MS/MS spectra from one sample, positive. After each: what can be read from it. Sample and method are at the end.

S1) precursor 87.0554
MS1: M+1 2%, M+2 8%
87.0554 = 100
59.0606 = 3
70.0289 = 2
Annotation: Ion C3H7N2O+, likely [M+H]+ of C3H6N2O; structure open. A better scan would help confirm this. Retention time: 1.7 min. Energy setting: 30.
Chance of each structure for C3H6N2O [M+H]+: 2-Imidazolidinone, O=C1NCCN1: 30%; 2-oxopropanimidamide, CC(=O)C(=N)N: 4%; 4,5-dihydro-1,3-oxazol-2-amine, NC1=NCCO1: 3%; something else: 63%
Fragment ions: 59.0606 = C2H7N2+ loss of CO; 70.0289 = C3H4NO+ loss of NH3; 87.0554 = C3H7N2O+ (precursor)

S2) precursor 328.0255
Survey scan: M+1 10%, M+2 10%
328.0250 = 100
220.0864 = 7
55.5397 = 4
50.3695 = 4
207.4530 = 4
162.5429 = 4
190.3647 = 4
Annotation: Composition C11H15KNO6S+; not identified further. Another ion of the same compound would help confirm this. Retention time: 1.7 min. Energy setting: 30.

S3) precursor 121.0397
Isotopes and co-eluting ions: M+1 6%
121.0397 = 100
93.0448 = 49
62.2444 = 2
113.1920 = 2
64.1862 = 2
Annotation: Ion C6H5N2O+, likely [M+H]+ of C6H4N2O; structure open. A better scan would help confirm this. Retention time: 1.8 min. Energy setting: 30.
Fragment ions: 93.0448 = C5H5N2+ loss of CO; 121.0397 = C6H5N2O+ (precursor)

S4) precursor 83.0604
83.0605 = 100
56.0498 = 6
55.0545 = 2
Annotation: Ion C4H7N2+, likely [M+H]+ of C4H6N2; structure open. Retention time: 1.8 min. Energy setting: 30.
Chance of each structure for C4H6N2 [M+H]+: Fomepizole, Cc1cn[nH]c1: 19%; 4-methylimidazole, Cc1cnc[nH]1: 5%; N-methylpyrazole, Cn1cccn1: 4%; 5-methyl-1H-pyrazole, Cc1ccn[nH]1: 3%; 1-Methylimidazole, Cn1ccnc1: 3%; something else: 66%
Fragment ions: 56.0498 = C3H6N+ loss of HCN; 83.0605 = C4H7N2+ (precursor)

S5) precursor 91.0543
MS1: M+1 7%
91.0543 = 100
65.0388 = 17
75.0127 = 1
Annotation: Composition C7H7+; not identified further. A better scan would help confirm this. Retention time: 1.8 min. Energy setting: 30.
Fragment ions: 65.0388 = C5H5+ loss of C2H2; 91.0543 = C7H7+ (precursor)

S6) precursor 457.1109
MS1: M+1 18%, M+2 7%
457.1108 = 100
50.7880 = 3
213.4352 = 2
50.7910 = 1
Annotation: Tentative composition C21H22NaO10+. A better scan would help confirm this. Retention time: 1.8 min. Energy setting: 30.

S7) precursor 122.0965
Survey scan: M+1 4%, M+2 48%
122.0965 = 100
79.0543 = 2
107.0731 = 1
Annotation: Ion C8H12N+, likely [M+H]+ of C8H11N; structure open. A better scan would help confirm this. Retention time: 1.8 min. Energy setting: 30.
Chance of each structure for C8H11N [M+H]+: 2,5-Xylidine, Cc1ccc(C)c(N)c1: 31%; 3,5-Xylidine, Cc1cc(C)cc(N)c1: 10%; 2,3-Xylidine, Cc1cccc(N)c1C: 7%; 2,4-Dimethylaniline, Cc1ccc(N)c(C)c1: 7%; 2,4,6-Trimethylpyridine, Cc1cc(C)nc(C)c1: 7%; something else: 38%
Fragment ions: 79.0543 = C6H7+ loss of C2H5N; 107.0731 = C7H9N+•; 122.0965 = C8H12N+ (precursor)

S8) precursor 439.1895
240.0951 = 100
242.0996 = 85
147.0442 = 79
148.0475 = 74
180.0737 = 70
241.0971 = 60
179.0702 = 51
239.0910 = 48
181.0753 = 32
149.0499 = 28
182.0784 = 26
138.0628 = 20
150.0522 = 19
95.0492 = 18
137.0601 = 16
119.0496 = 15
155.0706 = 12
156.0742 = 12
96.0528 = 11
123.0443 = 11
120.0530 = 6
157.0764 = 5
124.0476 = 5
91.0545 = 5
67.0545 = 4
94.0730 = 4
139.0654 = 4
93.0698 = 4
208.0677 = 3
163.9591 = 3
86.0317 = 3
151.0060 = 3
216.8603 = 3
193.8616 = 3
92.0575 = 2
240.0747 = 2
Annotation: Low-mass fragments fit 155.0706 C8H11O3+, 137.0601 C8H9O2+, 123.0443 C7H7O2+, 95.0492 C6H7O+. Retention time: 1.8 min. Energy setting: 30.

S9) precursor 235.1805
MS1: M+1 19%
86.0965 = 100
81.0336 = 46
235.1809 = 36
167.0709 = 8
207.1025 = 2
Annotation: Ion C14H23N2O+, likely [M+H]+ of C14H22N2O; structure open. Retention time: 1.8 min. Energy setting: 30.
Fragment ions: 81.0336 = C5H5O+ loss of C9H18N2; 86.0965 = C5H12N+ loss of C9H11NO; 235.1809 = C14H23N2O+ (precursor)

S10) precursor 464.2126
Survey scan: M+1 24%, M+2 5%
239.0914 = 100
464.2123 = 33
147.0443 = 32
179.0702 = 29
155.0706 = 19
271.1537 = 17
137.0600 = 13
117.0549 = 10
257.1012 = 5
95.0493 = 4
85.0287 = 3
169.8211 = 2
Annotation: Tentative composition C20H34NO11+. Retention time: 1.8 min. Energy setting: 30.
Fragment ions: 95.0493 = C6H7O+; 117.0549 = C5H9O3+; 137.0600 = C8H9O2+; 147.0443 = C9H7O2+; 155.0706 = C8H11O3+; 179.0702 = C10H11O3+; 239.0914 = C12H15O5+; 271.1537 = C14H23O5+ loss of C6H11NO6; 464.2123 = C20H34NO11+ (precursor)

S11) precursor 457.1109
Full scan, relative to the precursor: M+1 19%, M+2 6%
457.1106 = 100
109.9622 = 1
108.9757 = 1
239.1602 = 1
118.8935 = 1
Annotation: Tentative composition C21H22NaO10+. A better scan would help confirm this. Retention time: 1.9 min. Energy setting: 30.

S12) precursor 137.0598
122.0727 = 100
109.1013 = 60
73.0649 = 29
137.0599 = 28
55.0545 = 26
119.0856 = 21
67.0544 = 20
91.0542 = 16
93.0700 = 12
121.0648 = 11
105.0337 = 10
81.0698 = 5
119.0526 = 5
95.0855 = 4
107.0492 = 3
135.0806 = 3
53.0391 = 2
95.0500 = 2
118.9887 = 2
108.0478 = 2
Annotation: Ion C8H9O2+, likely [M+H]+ of C8H8O2; structure open. The spectrum may be mixed. Retention time: 1.9 min. Energy setting: 30.

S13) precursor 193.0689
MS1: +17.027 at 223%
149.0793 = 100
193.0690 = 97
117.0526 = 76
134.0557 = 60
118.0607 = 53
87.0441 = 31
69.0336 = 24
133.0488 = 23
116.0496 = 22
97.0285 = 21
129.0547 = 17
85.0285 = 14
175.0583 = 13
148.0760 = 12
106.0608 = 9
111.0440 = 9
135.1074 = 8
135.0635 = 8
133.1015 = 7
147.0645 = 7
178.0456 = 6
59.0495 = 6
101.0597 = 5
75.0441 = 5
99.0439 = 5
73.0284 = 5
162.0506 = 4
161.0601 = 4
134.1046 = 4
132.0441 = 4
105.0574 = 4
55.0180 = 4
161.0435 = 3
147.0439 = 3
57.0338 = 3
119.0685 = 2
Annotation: Neutral losses: H2O to 175.0583, CO2 to 149.0793, C2H4O2 to 133.0488. Low-mass fragments fit 133.1015 C10H13+, 129.0547 C6H9O3+, 101.0597 C5H9O2+, 87.0441 C4H7O2+, 85.0285 C4H5O2+, 69.0336 C4H5O+. Retention time: 1.9 min. Energy setting: 30.

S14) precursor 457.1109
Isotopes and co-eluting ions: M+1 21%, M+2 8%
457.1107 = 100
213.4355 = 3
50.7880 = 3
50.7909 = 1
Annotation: Tentative composition C21H22NaO10+. A better scan would help confirm this. Retention time: 1.9 min. Energy setting: 30.

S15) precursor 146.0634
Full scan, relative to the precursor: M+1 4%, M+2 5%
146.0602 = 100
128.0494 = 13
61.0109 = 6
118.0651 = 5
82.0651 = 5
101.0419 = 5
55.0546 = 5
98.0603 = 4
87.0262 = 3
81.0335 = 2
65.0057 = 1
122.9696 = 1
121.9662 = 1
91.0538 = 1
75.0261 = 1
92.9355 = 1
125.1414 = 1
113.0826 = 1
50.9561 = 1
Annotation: Neutral losses: CH3NO to 101.0419, CH4S to 98.0603. Low-mass fragments fit 98.0603 C5H8NO+, 82.0651 C5H8N+, 55.0546 C4H7+. Retention time: 1.9 min. Energy setting: 30.

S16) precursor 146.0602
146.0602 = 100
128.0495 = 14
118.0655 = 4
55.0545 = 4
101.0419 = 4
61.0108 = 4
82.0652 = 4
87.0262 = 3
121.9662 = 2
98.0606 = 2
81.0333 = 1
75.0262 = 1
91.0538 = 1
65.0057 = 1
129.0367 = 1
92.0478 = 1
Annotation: Composition C9H8NO+; not identified further. The spectrum may be mixed. Retention time: 1.9 min. Energy setting: 30.

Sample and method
Organism: Arabidopsis thaliana
Instrument: Thermo Q Exactive HF hybrid Orbitrap
Method: HILIC amide, positive mode
Material: plant tissue
Study: Arabidopsis Nit1 knockout metabolomics
Accession: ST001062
